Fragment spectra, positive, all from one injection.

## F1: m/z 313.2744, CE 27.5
57.0708,29 = C4H9+ / 71.0864,24 = C5H11+ / 81.0706,19 = C6H9+ / 83.0863,14 = C6H11+ / 85.1019,19 = C6H13+ / 91.0549,100 = C7H7+ / 95.0862,22 = C7H11+ / 109.1017,16 = C8H13+ / 149.0237,32 / 313.2743,36 = C19H37O3+ precursor
Which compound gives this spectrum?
Tentatively the lipid MG 16:0 (C19H38O4, [M+H-H2O]+). The spectrum may be mixed. tR 0.4 min.

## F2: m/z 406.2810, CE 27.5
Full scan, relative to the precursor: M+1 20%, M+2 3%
80.9485,10 / 96.9643,29 / 129.0186,63 = C5H5O4+ / 164.9209,16 / 185.0813,100 = C9H13O4+ / 212.1186,21 / 213.1125,6 = C11H17O4+ (loss of C9H23NO3) / 245.1389,17 = C12H21O5+ (loss of C8H19NO2) / 259.1547,12 = C13H23O5+ (loss of C7H17NO2) / 304.2586,5
What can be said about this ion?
Tentatively CCCCCCOC(=O)C(O)(CC(=O)OCCCC)CC(=O)OCCCC or a related isomer (C20H36O7, [M+NH4]+). Likely class: Carboxylic acids and derivatives. tR 0.6 min.
Possible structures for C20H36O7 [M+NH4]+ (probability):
  CCCCCCOC(=O)C(O)(CC(=O)OCCCC)CC(=O)OCCCC 0.41
  CCCCCCOC(=O)CC(O)(CC(=O)OCCCC)C(=O)OCCCC (in silico) 0.07
  something else 0.52

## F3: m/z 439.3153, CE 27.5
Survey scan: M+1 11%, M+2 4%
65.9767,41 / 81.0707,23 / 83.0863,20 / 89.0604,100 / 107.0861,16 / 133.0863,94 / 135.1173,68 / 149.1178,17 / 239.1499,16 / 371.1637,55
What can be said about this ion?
Small ions: 133.0863 C6H13O3+, 107.0861 C8H11+, 89.0604 C4H9O2+, 83.0863 C6H11+, 81.0707 C6H9+. No formula scored well. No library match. tR 0.3 min.

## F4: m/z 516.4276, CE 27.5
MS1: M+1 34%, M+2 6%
57.0708,68 = C4H9+ / 71.0863,15 = C5H11+ / 95.0861,15 = C7H11+ / 96.9632,25 / 109.1018,16 = C8H13+ / 127.1122,65 = C8H15O+ / 145.1228,26 = C8H17O2+ / 155.1435,20 = C10H19O+ / 327.2536,60 / 355.2850,100
Identity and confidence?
Composition C29H58NO6+; not identified further. Likely class: Glycerolipids. tR 0.4 min.

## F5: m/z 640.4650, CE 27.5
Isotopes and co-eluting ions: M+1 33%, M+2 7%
83.0863,16 = C6H11+ / 89.0605,62 = C4H9O2+ / 107.0861,21 = C8H11+ / 121.1017,23 / 133.0864,54 = C6H13O3+ / 135.1173,100 / 149.1330,12 / 177.1127,18 = C8H17O4+ / 191.1800,18 = C14H23+ / 239.1497,10 = C10H23O6+
What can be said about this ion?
Tentative composition C32H66NO11+. The call may need more than this one scan. tR 0.4 min.

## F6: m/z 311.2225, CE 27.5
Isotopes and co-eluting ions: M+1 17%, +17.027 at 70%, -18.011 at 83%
57.0707,30 = C4H9+ / 67.0550,30 = C5H7+ / 69.0707,31 = C5H9+ / 81.0706,46 = C6H9+ / 83.0863,42 = C6H11+ / 95.0862,49 = C7H11+ / 96.9629,56 / 109.1017,38 = C8H13+ / 164.9207,100 / 275.2013,40 = C18H27O2+ (loss of 2 H2O)
What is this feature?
Composition C18H31O4+; not identified further. tR 0.5 min.

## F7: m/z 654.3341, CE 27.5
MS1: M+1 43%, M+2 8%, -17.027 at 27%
83.0862,9 = C6H11+ / 95.0862,14 = C7H11+ / 96.9654,8 / 121.1017,9 / 135.1175,8 / 339.2894,21 / 393.0865,9 / 525.1817,35 = C25H35O8P2+ (loss of C8H19N) / 581.2445,100 = C29H43O8P2+ (loss of C4H11N) / 637.3067,27 = C33H51O8P2+ (loss of NH3)
Which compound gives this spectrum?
Tentative composition C33H54NO8P2+. The call may need more than this one scan. tR 0.5 min.
Possible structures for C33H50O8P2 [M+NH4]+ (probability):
  CC(C)(C)c1ccc(OP2(=O)OCC3(CO2)COP(=O)(Oc2ccc(C(C)(C)C)cc2C(C)(C)C)OC3)c(C(C)(C)C)c1 0.34
  something else 0.66

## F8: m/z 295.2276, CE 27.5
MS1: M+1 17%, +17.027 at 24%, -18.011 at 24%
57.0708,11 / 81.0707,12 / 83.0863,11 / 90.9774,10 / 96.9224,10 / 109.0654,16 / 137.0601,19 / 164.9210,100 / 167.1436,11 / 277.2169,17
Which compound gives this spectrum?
Ion C18H31O3+, likely [M+H]+ of C18H30O3; structure open. Much of the strong signal is not assigned to this ion. tR 0.4 min.

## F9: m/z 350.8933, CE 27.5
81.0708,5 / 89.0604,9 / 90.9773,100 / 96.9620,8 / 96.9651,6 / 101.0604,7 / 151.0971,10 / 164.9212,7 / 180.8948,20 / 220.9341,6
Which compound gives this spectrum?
Likely inorganic or metal-containing ion. The spectrum may be mixed. tR 0.4 min.

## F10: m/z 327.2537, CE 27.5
57.0708,45 = C4H9+ / 65.9928,20 / 69.0708,19 = C5H9+ / 81.0706,18 = C6H9+ / 89.0604,31 / 95.0862,20 = C7H11+ / 98.9849,100 / 109.1017,22 = C8H13+ / 127.1121,19 = C8H15O+ / 159.0422,25
Identity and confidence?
Tentative composition C19H35O4+. May be an in-source fragment. The spectrum may be mixed. tR 0.4 min.

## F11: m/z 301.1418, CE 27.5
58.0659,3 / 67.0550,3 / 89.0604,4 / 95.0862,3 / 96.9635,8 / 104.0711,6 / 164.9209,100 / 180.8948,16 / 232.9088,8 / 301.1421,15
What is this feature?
Composition C16H22NaO4+; not identified further. This ion alone may not settle the call. Much of the strong signal is not assigned to this ion. The spectrum may be mixed. tR 0.6 min.

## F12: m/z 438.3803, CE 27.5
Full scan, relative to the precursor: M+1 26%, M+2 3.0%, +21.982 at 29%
57.0708,20 = C4H9+ / 71.0864,18 = C5H11+ / 80.9486,15 / 85.1020,14 = C6H13+ / 89.0604,95 / 107.0710,13 = C4H11O3+ / 133.0862,100 / 149.1176,20 / 177.1128,22 / 239.1491,46
Best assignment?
Ion C23H52NO6+, likely [M+NH4]+ of C23H48O6; structure open. Likely class: Organooxygen compounds. tR 0.3 min.
Possible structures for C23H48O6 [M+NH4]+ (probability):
  2-[2-[2-[2-(2-tridecoxyethoxy)ethoxy]ethoxy]ethoxy]ethanol, CCCCCCCCCCCCCOCCOCCOCCOCCOCCO 0.13
  CCCCCCCCCCCC(C)OCCOCCOCCOCCOCCO (in silico) 0.08
  CCCCCCCC(CCCCC)OCCOCCOCCOCCOCCO 0.03
  something else 0.76

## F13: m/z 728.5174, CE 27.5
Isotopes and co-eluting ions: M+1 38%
83.0863,13 = C6H11+ / 89.0605,64 = C4H9O2+ / 93.0706,9 = C7H9+ / 107.0862,19 = C8H11+ / 121.1017,21 / 133.0864,61 = C6H13O3+ / 135.1173,100 / 149.1176,10 / 177.1127,12 = C8H17O4+ / 191.1801,21 = C14H23+
What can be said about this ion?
Tentative composition C36H74NO13+. The call may need more than this one scan. tR 0.6 min.
Possible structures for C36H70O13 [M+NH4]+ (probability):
  CCCCCCCCCC(=O)OCCOCCOCCOCCOCCOCCOCCOCCOCCOCCOC(=O)CCCCC 0.12
  CCCCC(CC)C(=O)OCCOCCOCCOCCOCCOCCOCCOCCOCCOCCOC(=O)C(CC)CCCC 0.08
  CCCCCCCC(=O)OCCOCCOCCOCCOCCOCCOCCOCCOCCOCCOC(=O)C(CC)CCCC 0.04
  something else 0.76

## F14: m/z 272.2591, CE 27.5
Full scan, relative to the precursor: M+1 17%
57.0708,4 = C4H9+ / 58.0660,7 = C3H8N+ / 71.0863,3 = C5H11+ / 85.1019,1 = C6H13+ (loss of C10H21NO2) / 90.9773,1 / 96.9624,1 / 96.9653,1 / 104.0712,19 = C4H10NO2+ (loss of C12H24) / 109.1015,1 = C8H13+ (loss of C8H21NO2) / 272.2589,100 = C16H34NO2+ precursor
Annotation?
Tentatively 2-(Dodecyldimethylammonio)acetate, CCCCCCCCCCCC[N+](C)(C)CC(=O)[O-] or a related isomer (C16H33NO2, [M+H]+). tR 0.6 min.
Possible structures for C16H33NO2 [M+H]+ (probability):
  2-(Dodecyldimethylammonio)acetate, CCCCCCCCCCCC[N+](C)(C)CC(=O)[O-] 0.70
  something else 0.30

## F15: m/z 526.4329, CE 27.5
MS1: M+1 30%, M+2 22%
57.0708,15 = C4H9+ / 69.0708,10 = C5H9+ / 71.0864,14 = C5H11+ / 85.1019,12 = C6H13+ / 89.0604,100 / 96.9647,11 / 133.0864,76 / 149.1178,27 / 164.9210,10 / 177.1125,24
Identity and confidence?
Ion C27H60NO8+, likely [M+NH4]+ of C27H56O8; structure open. tR 0.3 min.
Possible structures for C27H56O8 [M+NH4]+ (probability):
  CCCCCCCCCCCCCOCCOCCOCCOCCOCCOCCOCCO 0.13
  CC(C)CCCCCCCCCCOCCOCCOCCOCCOCCOCCOCCO 0.07
  CCCCCCCCCCCC(C)OCCOCCOCCOCCOCCOCCOCCO (in silico) 0.04
  something else 0.76

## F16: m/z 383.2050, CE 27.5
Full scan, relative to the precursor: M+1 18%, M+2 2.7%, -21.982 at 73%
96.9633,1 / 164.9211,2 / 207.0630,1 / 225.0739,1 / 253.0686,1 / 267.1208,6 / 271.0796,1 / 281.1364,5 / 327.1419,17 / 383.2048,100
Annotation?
Composition C18H32NaO7+; not identified further. tR 0.5 min.

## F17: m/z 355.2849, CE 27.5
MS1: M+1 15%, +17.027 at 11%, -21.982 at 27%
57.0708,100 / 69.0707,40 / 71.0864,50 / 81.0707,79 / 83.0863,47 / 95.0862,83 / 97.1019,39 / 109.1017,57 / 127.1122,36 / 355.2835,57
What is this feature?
Small ions: 127.1122 C8H15O+, 109.1017 C8H13+, 97.1019 C7H13+, 95.0862 C7H11+, 83.0863 C6H11+, 81.0707 C6H9+, 71.0864 C5H11+, 69.0707 C5H9+. No formula scored well. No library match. tR 0.3 min.

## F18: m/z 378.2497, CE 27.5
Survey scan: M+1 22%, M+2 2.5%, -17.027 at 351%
89.0604,4 = C4H9O2+ / 96.9643,13 / 129.0186,73 = C5H5O4+ / 133.0863,4 / 157.0136,6 = C6H5O5+ / 164.9209,7 / 185.0812,100 = C9H13O4+ (loss of C9H23NO3) / 203.0919,3 / 245.1386,17 / 259.1546,4 = C13H23O5+ (loss of C5H13NO2)
Identity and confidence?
[M+NH4]+ of C18H32O7, probably Tributyl citrate, CCCCOC(=O)CC(O)(CC(=O)OCCCC)C(=O)OCCCC. tR 0.6 min.
Possible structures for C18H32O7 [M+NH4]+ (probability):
  Tributyl citrate, CCCCOC(=O)CC(O)(CC(=O)OCCCC)C(=O)OCCCC 0.72
  tris(2-methylpropyl) 2-hydroxypropane-1,2,3-tricarboxylate, CC(C)COC(=O)CC(O)(CC(=O)OCC(C)C)C(=O)OCC(C)C 0.05
  dibutyl 2-(1-butylperoxyethenyl)-2-hydroxybutanedioate, C=C(OOCCCC)C(O)(CC(=O)OCCCC)C(=O)OCCCC 0.03
  something else 0.20

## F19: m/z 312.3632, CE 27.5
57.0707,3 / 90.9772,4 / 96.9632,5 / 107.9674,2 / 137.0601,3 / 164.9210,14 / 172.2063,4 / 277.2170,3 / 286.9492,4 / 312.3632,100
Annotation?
Small ions: 172.2063 C11H26N+, 57.0707 C4H9+. No formula scored well. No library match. The spectrum may be mixed. tR 0.3 min.

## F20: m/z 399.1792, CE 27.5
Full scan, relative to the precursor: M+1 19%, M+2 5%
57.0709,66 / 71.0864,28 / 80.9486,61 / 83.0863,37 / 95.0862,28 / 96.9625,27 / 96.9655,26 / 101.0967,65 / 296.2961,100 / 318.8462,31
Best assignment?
Composition C18H32KO7+; not identified further. This ion alone may not settle the call. Much of the strong signal is not assigned to this ion. tR 0.4 min.

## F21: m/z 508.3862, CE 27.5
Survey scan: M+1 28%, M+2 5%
83.0863,17 = C6H11+ / 89.0604,46 = C4H9O2+ / 107.0861,21 = C8H11+ / 121.1017,23 / 133.0864,59 = C6H13O3+ / 135.1172,100 / 191.1799,25 = C14H23+ / 195.1233,21 = C8H19O5+ / 239.1495,18 = C10H23O6+ / 283.1758,14 = C12H27O7+
What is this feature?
Ion C26H54NO8+, likely [M+NH4]+ of C26H50O8; structure open. tR 0.4 min.

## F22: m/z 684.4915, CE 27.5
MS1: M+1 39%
83.0863,16 = C6H11+ / 89.0604,55 = C4H9O2+ / 96.9635,11 / 107.0861,18 = C8H11+ / 121.1017,21 / 133.0863,55 = C6H13O3+ / 135.1172,100 / 149.1329,14 / 177.1125,16 = C8H17O4+ / 191.1798,20 = C14H23+
What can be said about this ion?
Ion C34H70NO12+, likely [M+NH4]+ of C34H66O12; structure open. tR 0.4 min.
Possible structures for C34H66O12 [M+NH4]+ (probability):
  CC(C)CC(C)(C#CC(C)(CC(C)C)OCCOCCOCCOCCOCCO)OCCOCCOCCOCCOCCO 0.35
  something else 0.65

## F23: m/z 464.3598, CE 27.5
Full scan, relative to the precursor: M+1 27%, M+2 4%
89.0604,40 / 95.0862,19 = C7H11+ / 107.0861,16 = C8H11+ / 121.1017,23 / 133.0863,44 / 135.1172,100 / 151.0970,16 = C6H15O4+ / 191.1800,21 = C14H23+ / 195.1232,24 = C8H19O5+ / 239.1494,30 = C10H23O6+
Which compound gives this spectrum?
Tentative composition C24H50NO7+. The call may need more than this one scan. tR 0.4 min.
Possible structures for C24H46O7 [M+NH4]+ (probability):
  Tetraethylene glycol di(2-ethylhexanoate), CCCCC(CC)C(=O)OCCOCCOCCOCCOC(=O)C(CC)CCCC 0.48
  2-[2-[2-(2-octanoyloxyethoxy)ethoxy]ethoxy]ethyl octanoate, CCCCCCCC(=O)OCCOCCOCCOCCOC(=O)CCCCCCC 0.03
  something else 0.49

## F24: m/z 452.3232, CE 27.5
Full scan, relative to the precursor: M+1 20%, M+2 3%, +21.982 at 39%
89.0604,100 = C4H9O2+ / 96.9649,29 / 107.0709,16 = C4H11O3+ / 133.0863,52 = C6H13O3+ / 145.1227,54 = C8H17O2+ (piece *CCOCCOCCCC) / 155.0707,62 = C8H11O3+ / 163.1333,79 = C8H19O3+ (piece *OCCOCCOCCCC) / 217.1076,24 = C10H17O5+ / 239.1499,16 = C10H23O6+ / 317.1969,21
Annotation?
[M+NH4]+ of C22H42O8, probably Bis[2-(2-butoxyethoxy)ethyl] hexandioate, CCCCOCCOCCOC(=O)CCCCC(=O)OCCOCCOCCCC. tR 0.4 min.
Possible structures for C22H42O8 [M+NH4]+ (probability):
  Bis[2-(2-butoxyethoxy)ethyl] hexandioate, CCCCOCCOCCOC(=O)CCCCC(=O)OCCOCCOCCCC 0.71
  something else 0.29

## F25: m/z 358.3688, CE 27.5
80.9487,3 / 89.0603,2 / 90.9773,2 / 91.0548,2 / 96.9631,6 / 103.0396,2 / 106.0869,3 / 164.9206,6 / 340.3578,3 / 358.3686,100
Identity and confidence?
Composition C22H48NO2+; not identified further. A better scan would help confirm this. The spectrum may be mixed. tR 0.3 min.

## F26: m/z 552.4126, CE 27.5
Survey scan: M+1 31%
83.0863,16 = C6H11+ / 89.0604,51 = C4H9O2+ / 95.0862,14 = C7H11+ / 107.0861,21 = C8H11+ / 121.1017,23 / 133.0863,63 = C6H13O3+ / 135.1172,100 / 191.1799,24 = C14H23+ / 195.1232,18 = C8H19O5+ / 239.1495,18 = C10H23O6+
What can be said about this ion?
Tentative composition C28H58NO9+. tR 0.4 min.

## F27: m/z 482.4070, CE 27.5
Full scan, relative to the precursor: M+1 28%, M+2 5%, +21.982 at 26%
71.0864,22 = C5H11+ / 80.9486,18 / 85.1020,17 = C6H13+ / 89.0604,95 / 90.9774,19 / 96.9637,31 / 133.0864,100 / 149.1178,24 / 177.1126,27 / 283.1758,32 = C12H27O7+ (loss of C13H29N)
What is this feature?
Ion C25H56NO7+, likely [M+NH4]+ of C25H52O7; structure open. tR 0.5 min.
Possible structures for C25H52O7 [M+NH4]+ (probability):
  CCCCCCCCCCCCCOCCOCCOCCOCCOCCOCCO 0.23
  CCCCCCCCCCCC(C)OCCOCCOCCOCCOCCOCCO (in silico) 0.06
  something else 0.71

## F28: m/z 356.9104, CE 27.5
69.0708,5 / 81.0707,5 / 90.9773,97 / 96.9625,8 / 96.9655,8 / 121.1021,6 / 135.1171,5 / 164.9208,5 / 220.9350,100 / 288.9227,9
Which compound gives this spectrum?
Likely inorganic or metal-containing ion. A better scan would help confirm this. The spectrum may be mixed. tR 0.5 min.

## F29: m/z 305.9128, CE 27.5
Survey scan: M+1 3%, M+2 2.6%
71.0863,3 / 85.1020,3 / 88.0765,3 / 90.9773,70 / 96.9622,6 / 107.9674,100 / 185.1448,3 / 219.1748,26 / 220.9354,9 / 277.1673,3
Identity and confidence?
Likely inorganic or metal-containing ion. tR 0.3 min.

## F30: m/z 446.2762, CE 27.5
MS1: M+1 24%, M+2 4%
66.0842,100 / 83.0863,53 = C6H11+ / 96.9641,47 / 111.0446,50 = C6H7O2+ / 129.0550,84 = C6H9O3+ / 147.0656,66 = C6H11O4+ / 183.1021,41 = C10H15O3+ / 201.1131,46 = C10H17O4+ / 211.1331,64 = C12H19O3+ / 229.1441,60 = C12H21O4+
What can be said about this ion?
Ion C22H40NO8+, likely [M+NH4]+ of C22H36O8; structure open. tR 0.4 min.
Possible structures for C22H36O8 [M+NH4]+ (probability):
  O=C1CCCCC(=O)OCCCCOC(=O)CCCCC(=O)OCCCCCCO1 (in silico) 0.10
  CC1(C)COC(=O)CCCCC(=O)OCC(C)(C)COC(=O)CCCCC(=O)OC1 0.06
  something else 0.84

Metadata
Organism: Homo sapiens
Acquired on: Thermo Q Exactive Orbitrap
Preparation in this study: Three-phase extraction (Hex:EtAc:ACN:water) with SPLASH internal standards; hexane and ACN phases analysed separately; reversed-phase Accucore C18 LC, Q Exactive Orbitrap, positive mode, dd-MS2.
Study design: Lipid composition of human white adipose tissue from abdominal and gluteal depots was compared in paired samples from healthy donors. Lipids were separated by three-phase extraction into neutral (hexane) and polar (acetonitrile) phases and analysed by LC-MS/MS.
This injection: extract: hexane phase (neutral lipids); clinical group: healthy; material: adipose tissue; chromatography: Reversed phase; Thermo Accucore C18 (150 x 2.1mm,2.6um)
Project: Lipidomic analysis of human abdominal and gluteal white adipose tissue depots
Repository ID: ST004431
